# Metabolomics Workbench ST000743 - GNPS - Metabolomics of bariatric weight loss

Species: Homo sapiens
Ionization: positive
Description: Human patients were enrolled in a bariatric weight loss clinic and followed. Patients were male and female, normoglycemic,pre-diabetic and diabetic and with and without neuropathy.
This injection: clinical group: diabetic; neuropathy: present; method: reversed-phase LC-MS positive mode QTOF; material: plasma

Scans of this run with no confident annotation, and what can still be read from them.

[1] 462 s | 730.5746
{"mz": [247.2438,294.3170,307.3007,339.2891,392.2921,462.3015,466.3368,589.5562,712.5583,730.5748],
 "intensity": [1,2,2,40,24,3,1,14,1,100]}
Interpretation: A weak lead: PE O-36:2, C41H80NO7P, [M+H]+. (p = 0.55).
Peaks:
- 339.2891: C21H39O3+
- 589.5562: C39H73O3+
- 730.5748: C41H81NO7P+ precursor

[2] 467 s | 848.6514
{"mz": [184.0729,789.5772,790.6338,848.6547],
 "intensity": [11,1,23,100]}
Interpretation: Ion formula probably C50H91NO7P+. This scan alone may not settle the call.

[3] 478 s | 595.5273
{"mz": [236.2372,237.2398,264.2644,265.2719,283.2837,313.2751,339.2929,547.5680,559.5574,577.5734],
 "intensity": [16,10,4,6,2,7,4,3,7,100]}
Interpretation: Ion formula probably C37H71O5+. Some main peaks are unassigned, so the spectrum may be mixed.

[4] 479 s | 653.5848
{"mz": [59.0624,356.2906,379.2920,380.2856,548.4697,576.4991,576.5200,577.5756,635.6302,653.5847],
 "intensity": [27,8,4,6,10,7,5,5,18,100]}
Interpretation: Ion formula probably C39H77N2O5+. Another ion of the same compound would help confirm this.

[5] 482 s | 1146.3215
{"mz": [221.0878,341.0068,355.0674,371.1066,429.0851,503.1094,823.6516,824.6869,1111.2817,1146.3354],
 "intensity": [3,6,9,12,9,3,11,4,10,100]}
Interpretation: Reads as siloxane background ion. This scan alone may not settle the call. (p = 0.93)

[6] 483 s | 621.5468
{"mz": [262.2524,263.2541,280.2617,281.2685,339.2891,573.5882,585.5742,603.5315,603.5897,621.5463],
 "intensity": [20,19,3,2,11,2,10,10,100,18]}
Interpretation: Ion formula probably C39H73O5+. Some main peaks are unassigned, so the spectrum may be mixed.

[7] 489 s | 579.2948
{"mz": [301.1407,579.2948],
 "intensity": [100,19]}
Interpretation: Ion formula probably C32H44NaO8+. This scan alone may not settle the call. (p = 0.74).
Peaks:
- 301.1407: C16H22NaO4+
- 579.2948: C32H44NaO8+ precursor

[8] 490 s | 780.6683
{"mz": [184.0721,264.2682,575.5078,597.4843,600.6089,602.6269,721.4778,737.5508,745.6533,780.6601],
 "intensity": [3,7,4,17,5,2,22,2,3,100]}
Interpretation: Ion formula probably C47H90NO7+.

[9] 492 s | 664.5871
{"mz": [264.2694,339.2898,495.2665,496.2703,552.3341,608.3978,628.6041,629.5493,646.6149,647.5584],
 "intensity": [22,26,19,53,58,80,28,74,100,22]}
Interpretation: The ion is C41H78NO5+. This scan alone may not settle the call.

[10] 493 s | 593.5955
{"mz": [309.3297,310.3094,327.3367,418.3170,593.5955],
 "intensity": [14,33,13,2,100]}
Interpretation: [M+H]+ of C38H76N2O2; probably CCCCCCCCCCCCCCCCCC(=O)NCCNC(=O)CCCCCCCCCCCCCCCCC or a near isomer. Likely class: Fatty Acyls. (p = 0.75).
Peaks:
- 310.3094: C20H40NO+
- 327.3367: C20H43N2O+
- 593.5955: C38H77N2O2+ precursor
Structure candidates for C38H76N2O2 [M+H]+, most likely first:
- CCCCCCCCCCCCCCCCCC(=O)NCCNC(=O)CCCCCCCCCCCCCCCCC, p=75%
- something else, p=25%

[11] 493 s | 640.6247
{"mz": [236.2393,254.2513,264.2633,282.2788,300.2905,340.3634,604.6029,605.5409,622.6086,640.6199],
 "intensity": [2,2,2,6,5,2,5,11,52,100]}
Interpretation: A weak lead: Cer 40:0;O3, C40H81NO4, [M+H]+. (p = 0.64).
Peaks:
- 282.2788: C18H36NO+
- 300.2905: C18H38NO2+
- 604.6029: C40H78NO2+ loss of 2 H2O
- 622.6086: C40H80NO3+ loss of H2O
- 640.6199: C40H82NO4+ precursor

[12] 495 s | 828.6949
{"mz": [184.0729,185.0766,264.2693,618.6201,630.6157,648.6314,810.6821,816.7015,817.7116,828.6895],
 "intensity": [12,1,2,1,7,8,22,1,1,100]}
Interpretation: Precursor loses H2O to 810.6821, C6H12O6 to 648.6314. Formula: undetermined. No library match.

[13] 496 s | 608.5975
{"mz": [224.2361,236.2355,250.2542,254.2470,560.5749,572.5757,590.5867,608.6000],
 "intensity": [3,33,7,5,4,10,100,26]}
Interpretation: A weak lead: Cer 39:1;O2, C39H77NO3, [M+H]+. (p = 0.62).
Peaks:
- 236.2355: C16H30N+
- 254.2470: C16H32NO+
- 560.5749: C38H74NO+ loss of CH4O2
- 572.5757: C39H74NO+ loss of 2 H2O
- 590.5867: C39H76NO2+ loss of H2O
- 608.6000: C39H78NO3+ precursor

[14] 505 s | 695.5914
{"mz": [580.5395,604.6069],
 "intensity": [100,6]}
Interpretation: Ion formula probably C41H79N2O6+. Another ion of the same compound would help confirm this. (p = 0.58)

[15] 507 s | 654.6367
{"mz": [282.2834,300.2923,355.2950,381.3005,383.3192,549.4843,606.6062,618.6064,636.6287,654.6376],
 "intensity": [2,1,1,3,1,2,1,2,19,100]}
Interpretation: A weak lead: Cer 41:0;O3, C41H83NO4, [M+H]+. (p = 0.67).
Peaks:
- 636.6287: C41H82NO3+ loss of H2O
- 654.6376: C41H84NO4+ precursor

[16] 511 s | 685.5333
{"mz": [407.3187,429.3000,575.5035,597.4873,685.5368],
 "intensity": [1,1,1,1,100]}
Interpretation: Ion formula probably C41H74NaO6+.

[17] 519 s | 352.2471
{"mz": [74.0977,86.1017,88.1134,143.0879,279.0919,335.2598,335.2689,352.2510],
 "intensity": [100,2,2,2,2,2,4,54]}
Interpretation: The ion is C20H34NO4+. This scan alone may not settle the call.

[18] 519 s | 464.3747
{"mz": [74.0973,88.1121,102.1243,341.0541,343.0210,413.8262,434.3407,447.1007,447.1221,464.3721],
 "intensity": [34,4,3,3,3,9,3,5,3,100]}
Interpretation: Ion formula probably C28H50NO4+. This scan alone may not settle the call. (p = 0.72).
Peaks:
- 74.0973: C4H12N+
- 88.1121: C5H14N+
- 464.3721: C28H50NO4+ precursor

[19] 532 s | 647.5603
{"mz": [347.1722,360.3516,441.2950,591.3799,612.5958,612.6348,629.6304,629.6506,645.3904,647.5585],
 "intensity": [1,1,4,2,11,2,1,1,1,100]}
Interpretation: Ion formula probably C39H76NaO5+.

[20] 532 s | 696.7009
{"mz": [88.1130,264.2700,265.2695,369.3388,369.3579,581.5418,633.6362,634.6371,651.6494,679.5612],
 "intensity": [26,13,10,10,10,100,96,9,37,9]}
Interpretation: Reads as inorganic or metal-containing ion. (p = 0.80)

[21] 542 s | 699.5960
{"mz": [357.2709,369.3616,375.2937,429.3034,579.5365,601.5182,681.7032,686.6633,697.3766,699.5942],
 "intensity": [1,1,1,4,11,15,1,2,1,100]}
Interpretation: Reads as inorganic or metal-containing ion. (p = 0.80)

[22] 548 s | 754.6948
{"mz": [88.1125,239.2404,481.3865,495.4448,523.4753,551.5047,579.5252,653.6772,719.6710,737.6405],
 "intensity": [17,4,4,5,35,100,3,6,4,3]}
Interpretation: Ion formula probably C46H92NO6+.
Peaks:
- 551.5047: C35H67O4+
- 653.6772: C43H89O3+

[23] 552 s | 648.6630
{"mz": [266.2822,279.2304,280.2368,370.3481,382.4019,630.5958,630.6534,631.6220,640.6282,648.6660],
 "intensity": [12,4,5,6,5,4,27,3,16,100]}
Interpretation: Ion formula probably C43H86NO2+. (p = 0.59).
Peaks:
- 266.2822: C18H36N+
- 279.2304: C18H31O2+
- 382.4019: C25H52NO+
- 630.6534: C43H84NO+ loss of H2O
- 648.6660: C43H86NO2+ precursor
Structure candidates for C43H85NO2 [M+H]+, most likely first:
- CCCCCCCCCCCCCC=CC(O)C(C)NC(=O)CCCCCCCCCCCCCCCCCCCCCCCC (in silico), p=12%
- something else, p=88%

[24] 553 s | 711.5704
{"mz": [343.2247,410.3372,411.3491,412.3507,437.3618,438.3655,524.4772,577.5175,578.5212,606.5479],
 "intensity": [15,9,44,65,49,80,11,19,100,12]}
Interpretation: Ion formula probably C47H76NaO3+. Another ion of the same compound would help confirm this.

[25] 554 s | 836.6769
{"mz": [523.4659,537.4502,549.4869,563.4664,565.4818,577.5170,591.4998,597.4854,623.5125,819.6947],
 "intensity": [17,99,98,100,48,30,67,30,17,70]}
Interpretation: Ion formula probably C53H90NO6+. Likely class: Glycerolipids. (p = 0.87).
Peaks:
- 537.4502: C33H61O5+
- 549.4869: C35H65O4+
- 563.4664: C35H63O5+
- 565.4818: C35H65O5+
- 577.5170: C37H69O4+
- 597.4854: C39H65O4+
- 623.5125: C37H69NO6+•

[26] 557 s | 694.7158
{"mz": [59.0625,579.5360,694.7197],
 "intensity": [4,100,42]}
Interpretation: Reads as inorganic or metal-containing ion. (p = 0.80)

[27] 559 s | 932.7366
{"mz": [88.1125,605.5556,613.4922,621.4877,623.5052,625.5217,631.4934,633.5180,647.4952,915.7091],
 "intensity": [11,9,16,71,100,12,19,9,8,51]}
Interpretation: Ion formula probably C59H98NO7+. (p = 0.59).
Peaks:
- 621.4877: C41H65O4+
- 631.4934: C39H67O6+
- 915.7091: C59H95O7+ loss of NH3

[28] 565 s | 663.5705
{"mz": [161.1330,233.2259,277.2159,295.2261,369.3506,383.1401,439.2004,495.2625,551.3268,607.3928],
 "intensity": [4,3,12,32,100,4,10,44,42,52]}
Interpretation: Likely formula C45H74O3 ([M+H]+, ion C45H75O3+).

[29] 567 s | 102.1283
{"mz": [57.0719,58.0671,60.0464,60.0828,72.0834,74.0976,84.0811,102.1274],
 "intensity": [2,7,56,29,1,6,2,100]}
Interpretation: Ion formula probably C6H16N+.

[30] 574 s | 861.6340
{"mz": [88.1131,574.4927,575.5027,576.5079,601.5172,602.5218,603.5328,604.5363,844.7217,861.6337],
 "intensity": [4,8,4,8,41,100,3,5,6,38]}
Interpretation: Ion formula probably C53H90KO6+. Another ion of the same compound would help confirm this.

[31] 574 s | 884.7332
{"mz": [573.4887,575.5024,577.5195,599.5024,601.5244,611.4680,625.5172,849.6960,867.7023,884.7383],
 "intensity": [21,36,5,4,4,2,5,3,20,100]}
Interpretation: Ion formula probably C55H98NO7+.
Peaks:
- 573.4887: C37H65O4+
- 575.5024: C37H67O4+
- 577.5195: C37H69O4+
- 599.5024: C39H67O4+
- 611.4680: C39H63O5+
- 625.5172: C41H69O4+
- 849.6960: C55H93O6+ loss of H2O + NH3
- 867.7023: C55H95O7+ loss of NH3
- 884.7383: C55H98NO7+ precursor

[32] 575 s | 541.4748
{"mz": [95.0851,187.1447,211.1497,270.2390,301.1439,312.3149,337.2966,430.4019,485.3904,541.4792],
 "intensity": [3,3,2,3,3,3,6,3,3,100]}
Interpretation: By mass alone: 95.0851 C7H11+. Formula: undetermined. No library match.

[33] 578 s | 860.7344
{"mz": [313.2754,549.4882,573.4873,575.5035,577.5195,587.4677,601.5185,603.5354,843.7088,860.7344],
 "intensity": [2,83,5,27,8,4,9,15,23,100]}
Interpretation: Ion formula probably C53H98NO7+.
Peaks:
- 549.4882: C35H65O4+
- 573.4873: C37H65O4+
- 575.5035: C37H67O4+
- 577.5195: C37H69O4+
- 587.4677: C37H63O5+
- 601.5185: C39H69O4+
- 603.5354: C39H71O4+
- 843.7088: C53H95O7+ loss of NH3
- 860.7344: C53H98NO7+ precursor

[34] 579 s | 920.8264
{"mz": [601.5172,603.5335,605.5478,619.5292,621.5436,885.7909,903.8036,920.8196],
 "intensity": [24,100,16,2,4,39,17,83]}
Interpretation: Ion formula probably C57H110NO7+.
Peaks:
- 603.5335: C39H71O4+
- 605.5478: C39H73O4+
- 885.7909: C57H105O6+ loss of H2O + NH3
- 903.8036: C57H107O7+ loss of NH3
- 920.8196: C57H110NO7+ precursor
